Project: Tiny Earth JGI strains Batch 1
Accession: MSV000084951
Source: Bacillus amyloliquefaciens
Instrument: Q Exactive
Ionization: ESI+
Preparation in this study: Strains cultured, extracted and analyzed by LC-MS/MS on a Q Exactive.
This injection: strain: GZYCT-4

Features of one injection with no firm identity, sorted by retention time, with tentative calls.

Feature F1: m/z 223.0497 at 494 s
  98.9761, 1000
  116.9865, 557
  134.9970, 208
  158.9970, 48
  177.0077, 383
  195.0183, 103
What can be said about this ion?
Probably not a sample metabolite as such: calcium adduct ion, CaC6H15O6+. Confidence 0.97.

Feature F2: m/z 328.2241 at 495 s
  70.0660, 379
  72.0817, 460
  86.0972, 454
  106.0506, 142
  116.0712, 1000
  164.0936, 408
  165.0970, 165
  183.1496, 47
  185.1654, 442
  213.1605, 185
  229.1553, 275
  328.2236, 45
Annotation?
[M+H]+ of C16H29N3O4; a weak lead is Leu-Val-Pro, CC(C)CC(N)C(=O)NC(C(=O)N1CCCC1C(=O)O)C(C)C or something close to it. Likely class: Carboxylic acids and derivatives. Confidence 0.52.
Ranked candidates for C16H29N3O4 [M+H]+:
Ile-Val-Pro, CCC(C)C(N)C(=O)NC(C(=O)N1CCCC1C(=O)O)C(C)C 0.10
Val-Ile-Pro, CCC(C)C(NC(=O)C(N)C(C)C)C(=O)N1CCCC1C(=O)O 0.08
Leu-Val-Pro, CC(C)CC(N)C(=O)NC(C(=O)N1CCCC1C(=O)O)C(C)C 0.06
Val-Leu-Pro, CC(C)CC(NC(=O)C(N)C(C)C)C(=O)N1CCCC1C(=O)O 0.04
not listed 0.72
Annotated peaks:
70.0660: C4H8N+
72.0817: C4H10N+
86.0972: C5H12N+
106.0506: C3H8NO3+
116.0712: C5H10NO2+
183.1496: C10H19N2O+
185.1654: C10H21N2O+
213.1605: C11H21N2O2+
229.1553: C11H21N2O3+ (C5H9NO lost)
328.2236: C16H30N3O4+ precursor

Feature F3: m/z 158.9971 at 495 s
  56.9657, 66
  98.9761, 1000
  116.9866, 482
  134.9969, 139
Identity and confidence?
Reads as inorganic or metal-containing ion. Confidence 0.80.

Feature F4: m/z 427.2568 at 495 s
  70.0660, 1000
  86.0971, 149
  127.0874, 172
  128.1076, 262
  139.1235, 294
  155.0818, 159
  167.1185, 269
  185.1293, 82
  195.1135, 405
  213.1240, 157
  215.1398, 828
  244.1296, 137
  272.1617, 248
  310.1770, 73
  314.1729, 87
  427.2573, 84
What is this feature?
C20H35N4O6+; most likely C20H34N4O6 as [M+H]+. No structure assigned. Confidence 0.88.
Ranked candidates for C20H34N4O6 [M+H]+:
CC(=O)NC(CC(C)C)C(=O)NCC(=O)N1CCCC1C(=O)NC(C(=O)O)C(C)C (in silico) 0.12
not listed 0.88
Annotated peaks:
70.0660: C4H8N+
86.0971: C5H12N+
127.0874: C6H11N2O+
128.1076: C7H14NO+
139.1235: C8H15N2+
155.0818: C7H11N2O2+
167.1185: C9H15N2O+
185.1293: C9H17N2O2+
195.1135: C10H15N2O2+
213.1240: C10H17N2O3+
215.1398: C10H19N2O3+
244.1296: C10H18N3O4+
272.1617: C12H22N3O4+
310.1770: C15H24N3O4+
314.1729: C14H24N3O5+
427.2573: C20H35N4O6+ precursor

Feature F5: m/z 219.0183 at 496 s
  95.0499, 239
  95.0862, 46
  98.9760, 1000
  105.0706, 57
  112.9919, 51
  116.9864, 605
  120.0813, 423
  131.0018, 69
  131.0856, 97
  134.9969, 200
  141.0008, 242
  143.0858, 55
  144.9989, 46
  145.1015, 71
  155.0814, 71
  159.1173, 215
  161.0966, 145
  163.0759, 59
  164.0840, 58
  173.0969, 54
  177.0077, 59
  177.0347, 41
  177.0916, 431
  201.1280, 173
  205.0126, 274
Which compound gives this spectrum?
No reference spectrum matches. Formula: undetermined.

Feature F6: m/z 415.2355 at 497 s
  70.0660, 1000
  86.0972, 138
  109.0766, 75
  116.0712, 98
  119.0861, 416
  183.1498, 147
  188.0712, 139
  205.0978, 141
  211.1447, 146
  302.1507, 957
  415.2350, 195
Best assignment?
[M+H]+ of C22H30N4O4; a weak lead is CCC(C)C(N)C(=O)N1CCCC1C(=O)NC(Cc1c[nH]c2ccccc12)C(=O)O or something close to it. Confidence 0.52.
Ranked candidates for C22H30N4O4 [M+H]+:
CC(C)CC(N)C(=O)N1CCCC1C(=O)NC(Cc1c[nH]c2ccccc12)C(=O)O 0.17
CCC(C)C(N)C(=O)N1CCCC1C(=O)NC(Cc1c[nH]c2ccccc12)C(=O)O 0.06
not listed 0.77
Annotated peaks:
70.0660: C4H8N+
86.0972: C5H12N+
109.0766: C6H9N2+
116.0712: C5H10NO2+
119.0861: C9H11+
183.1498: C10H19N2O+
188.0712: C11H10NO2+
205.0978: C11H13N2O2+
211.1447: C11H19N2O2+
302.1507: C16H20N3O3+
415.2350: C22H31N4O4+ precursor

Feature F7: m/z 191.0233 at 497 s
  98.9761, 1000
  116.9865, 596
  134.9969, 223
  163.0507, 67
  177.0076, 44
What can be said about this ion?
Probably not a sample metabolite as such: calcium adduct ion, CaC5H11O5+. Confidence 0.88.

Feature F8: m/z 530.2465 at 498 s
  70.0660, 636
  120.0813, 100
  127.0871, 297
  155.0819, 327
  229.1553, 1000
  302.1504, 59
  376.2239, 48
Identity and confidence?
Best ion formula, uncertain: C25H33N6O7+. What was isolated is the M+1 isotope of that ion. Confidence 0.73.

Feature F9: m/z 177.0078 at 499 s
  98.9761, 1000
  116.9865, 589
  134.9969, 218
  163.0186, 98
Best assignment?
Probably not a sample metabolite as such: calcium adduct ion, CaC4H9O5+. Confidence 0.91.

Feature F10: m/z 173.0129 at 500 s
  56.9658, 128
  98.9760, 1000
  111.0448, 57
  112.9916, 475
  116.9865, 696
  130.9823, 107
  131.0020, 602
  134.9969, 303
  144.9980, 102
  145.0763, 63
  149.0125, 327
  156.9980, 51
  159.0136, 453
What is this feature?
Probably not a sample metabolite as such: calcium adduct ion, CaC5H9O4+. Confidence 0.53.

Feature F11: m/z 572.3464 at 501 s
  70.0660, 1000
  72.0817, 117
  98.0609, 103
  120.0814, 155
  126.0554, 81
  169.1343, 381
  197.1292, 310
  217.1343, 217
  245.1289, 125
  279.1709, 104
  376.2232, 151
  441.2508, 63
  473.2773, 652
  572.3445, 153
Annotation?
[M+H]+ of C30H45N5O6; a weak lead is CC(C)CC(NC(=O)C(Cc1ccccc1)NC(=O)C1CCCN1C(=O)C1CCCN1C(=O)C(N)C(C)C)C(=O)O or something close to it. Likely class: Polypeptides. Confidence 0.51.
Ranked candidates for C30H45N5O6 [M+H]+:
CC(C)CC(NC(=O)C(Cc1ccccc1)NC(=O)C1CCCN1C(=O)C1CCCN1C(=O)C(N)C(C)C)C(=O)O 0.51
not listed 0.49
Annotated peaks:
70.0660: C4H8N+
72.0817: C4H10N+
98.0609: C5H8NO+
120.0814: C8H10N+
126.0554: C6H8NO2+
169.1343: C9H17N2O+
197.1292: C10H17N2O2+
217.1343: C13H17N2O+
245.1289: C14H17N2O2+
279.1709: C15H23N2O3+
441.2508: C24H33N4O4+
473.2773: C25H37N4O5+ (C5H9NO lost)
572.3445: C30H46N5O6+ precursor

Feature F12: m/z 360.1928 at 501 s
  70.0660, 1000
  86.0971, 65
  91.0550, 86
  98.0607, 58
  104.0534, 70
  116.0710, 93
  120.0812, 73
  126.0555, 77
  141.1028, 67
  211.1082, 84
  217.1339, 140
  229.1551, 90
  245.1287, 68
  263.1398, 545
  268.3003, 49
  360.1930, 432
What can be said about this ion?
[M+H]+ of C19H25N3O4; a weak lead is Pro-Pro-Phe, O=C(O)C(Cc1ccccc1)NC(=O)C1CCCN1C(=O)C1CCCN1 or something close to it. Likely class: Polypeptides. Confidence 0.52.
Ranked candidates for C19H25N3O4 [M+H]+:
Pro-Pro-Phe, O=C(O)C(Cc1ccccc1)NC(=O)C1CCCN1C(=O)C1CCCN1 0.41
not listed 0.59
Annotated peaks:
70.0660: C4H8N+
86.0971: C5H12N+
91.0550: C7H7+
98.0607: C5H8NO+
116.0710: C5H10NO2+
120.0812: C8H10N+
126.0555: C6H8NO2+
141.1028: C7H13N2O+
211.1082: C10H15N2O3+
217.1339: C13H17N2O+
229.1551: C11H21N2O3+
245.1287: C14H17N2O2+
263.1398: C14H19N2O3+ (C5H7NO lost)
360.1930: C19H26N3O4+ precursor

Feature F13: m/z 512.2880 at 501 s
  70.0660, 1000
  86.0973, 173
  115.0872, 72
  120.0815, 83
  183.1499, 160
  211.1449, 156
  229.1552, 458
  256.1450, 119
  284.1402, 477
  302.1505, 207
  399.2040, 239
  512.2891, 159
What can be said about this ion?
C27H38N5O5+; most likely C27H37N5O5 as [M+H]+. No structure assigned. Confidence 0.85.
Annotated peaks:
70.0660: C4H8N+
86.0973: C5H12N+
115.0872: C5H11N2O+
120.0815: C8H10N+
183.1499: C10H19N2O+
211.1449: C11H19N2O2+
229.1552: C11H21N2O3+
256.1450: C15H18N3O+
284.1402: C16H18N3O2+
302.1505: C16H20N3O3+
399.2040: C21H27N4O4+
512.2891: C27H38N5O5+ precursor

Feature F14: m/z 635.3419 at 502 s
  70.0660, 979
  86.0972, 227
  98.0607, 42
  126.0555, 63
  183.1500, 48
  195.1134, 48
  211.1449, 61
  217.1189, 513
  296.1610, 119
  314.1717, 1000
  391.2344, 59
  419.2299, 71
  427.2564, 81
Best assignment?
C30H47N6O9+; most likely C30H46N6O9 as [M+H]+. No structure assigned. Confidence 0.79.
Ranked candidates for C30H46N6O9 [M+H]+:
CC(C)CC(NC(=O)C1CCCN1C(=O)C1CCC(=O)N1)C(=O)N1CCCC1C(=O)N1CCCC1C(=O)NC(C(=O)O)C(C)O (in silico) 0.12
not listed 0.88
Annotated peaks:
70.0660: C4H8N+
86.0972: C5H12N+
98.0607: C5H8NO+
126.0555: C6H8NO2+
183.1500: C10H19N2O+
195.1134: C10H15N2O2+
211.1449: C11H19N2O2+
217.1189: C9H17N2O4+
296.1610: C14H22N3O4+
314.1717: C14H24N3O5+
427.2564: C20H35N4O6+

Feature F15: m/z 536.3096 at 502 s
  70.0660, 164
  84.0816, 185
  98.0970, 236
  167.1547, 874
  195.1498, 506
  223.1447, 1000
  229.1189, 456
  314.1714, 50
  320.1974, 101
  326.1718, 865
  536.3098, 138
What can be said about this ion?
Best ion formula, uncertain: C26H42N5O7+. Confidence 0.50.
Annotated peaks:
70.0660: C4H8N+
84.0816: C5H10N+
98.0970: C6H12N+
167.1547: C10H19N2+
195.1498: C11H19N2O+
223.1447: C12H19N2O2+
229.1189: C10H17N2O4+
314.1714: C14H24N3O5+
320.1974: C17H26N3O3+
326.1718: C15H24N3O5+
536.3098: C26H42N5O7+ precursor

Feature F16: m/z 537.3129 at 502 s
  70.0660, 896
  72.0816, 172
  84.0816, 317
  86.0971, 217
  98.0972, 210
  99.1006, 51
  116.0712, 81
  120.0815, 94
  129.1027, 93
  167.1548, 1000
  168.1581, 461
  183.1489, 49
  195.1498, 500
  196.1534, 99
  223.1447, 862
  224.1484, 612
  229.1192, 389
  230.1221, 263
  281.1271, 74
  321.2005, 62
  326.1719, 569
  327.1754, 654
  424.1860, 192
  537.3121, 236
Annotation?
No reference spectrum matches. Formula: undetermined. By mass alone: 167.1548 C10H19N2+, 129.1027 C6H13N2O+, 120.0815 C8H10N+, 116.0712 C5H10NO2+, 98.0972 C6H12N+, 86.0971 C5H12N+, 84.0816 C5H10N+. Commonly read as 86.0971 (leucine or isoleucine immonium), 84.0816 (lysine or pipecolate immonium), though other structures fit.

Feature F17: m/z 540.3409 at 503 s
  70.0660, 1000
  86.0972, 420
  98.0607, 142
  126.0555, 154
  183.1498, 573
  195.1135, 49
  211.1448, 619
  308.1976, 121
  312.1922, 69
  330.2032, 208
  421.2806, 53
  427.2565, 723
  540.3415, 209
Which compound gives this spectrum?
[M+H]+ of C26H45N5O7; a weak lead is CCC(C)C(N)C(=O)N1CCCC1C(=O)N1CCCC1C(=O)NC(CC(C)C)C(=O)NC(C(=O)O)C(C)O or something close to it. Confidence 0.52.
Ranked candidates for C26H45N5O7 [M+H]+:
CCC(C)C(N)C(=O)N1CCCC1C(=O)N1CCCC1C(=O)NC(CC(C)C)C(=O)NC(C(=O)O)C(C)O 0.28
CCC(C)C(N)C(=O)N1CCCC1C(=O)N1CCCC1C(=O)NC(C(=O)NC(C(=O)O)C(C)O)C(C)CC (in silico) 0.03
CC(C)CC(N)C(=O)N1CCCC1C(=O)N1CCCC1C(=O)NC(CC(C)C)C(=O)NC(C(=O)O)C(C)O (in silico) 0.03
not listed 0.66
Annotated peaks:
70.0660: C4H8N+
86.0972: C5H12N+
98.0607: C5H8NO+
126.0555: C6H8NO2+
183.1498: C10H19N2O+
195.1135: C10H15N2O2+
211.1448: C11H19N2O2+
308.1976: C16H26N3O3+
312.1922: C15H26N3O4+
330.2032: C15H28N3O5+
427.2565: C20H35N4O6+
540.3415: C26H46N5O7+ precursor

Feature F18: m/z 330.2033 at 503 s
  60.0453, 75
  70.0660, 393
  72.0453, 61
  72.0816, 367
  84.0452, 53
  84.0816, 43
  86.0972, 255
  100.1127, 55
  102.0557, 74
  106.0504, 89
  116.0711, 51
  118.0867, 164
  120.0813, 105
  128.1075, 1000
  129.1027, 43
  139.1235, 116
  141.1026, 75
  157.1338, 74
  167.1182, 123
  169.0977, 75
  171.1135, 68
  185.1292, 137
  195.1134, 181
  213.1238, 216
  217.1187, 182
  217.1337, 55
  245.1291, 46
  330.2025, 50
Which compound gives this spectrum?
C15H28N3O5+; most likely C15H27N3O5 as [M+H]+. No structure assigned. Confidence 0.85.
Annotated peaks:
60.0453: C2H6NO+
70.0660: C4H8N+
72.0453: C3H6NO+
72.0816: C4H10N+
84.0452: C4H6NO+
84.0816: C5H10N+
86.0972: C5H12N+
100.1127: C6H14N+
102.0557: C4H8NO2+
106.0504: C3H8NO3+
116.0711: C5H10NO2+
118.0867: C5H12NO2+
120.0813: C8H10N+
128.1075: C7H14NO+
129.1027: C6H13N2O+
139.1235: C8H15N2+
141.1026: C7H13N2O+
157.1338: C8H17N2O+
167.1182: C9H15N2O+
169.0977: C8H13N2O2+
171.1135: C8H15N2O2+
185.1292: C9H17N2O2+
195.1134: C10H15N2O2+
213.1238: C10H17N2O3+
217.1187: C9H17N2O4+
217.1337: C13H17N2O+
245.1291: C14H17N2O2+ (CH11NO3 lost)
330.2025: C15H28N3O5+ precursor

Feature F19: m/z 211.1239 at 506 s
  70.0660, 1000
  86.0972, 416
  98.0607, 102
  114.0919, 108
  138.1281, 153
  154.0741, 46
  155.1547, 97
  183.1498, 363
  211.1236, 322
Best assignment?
C14H15N2+; most likely C14H14N2 as [M+H]+. No structure assigned.
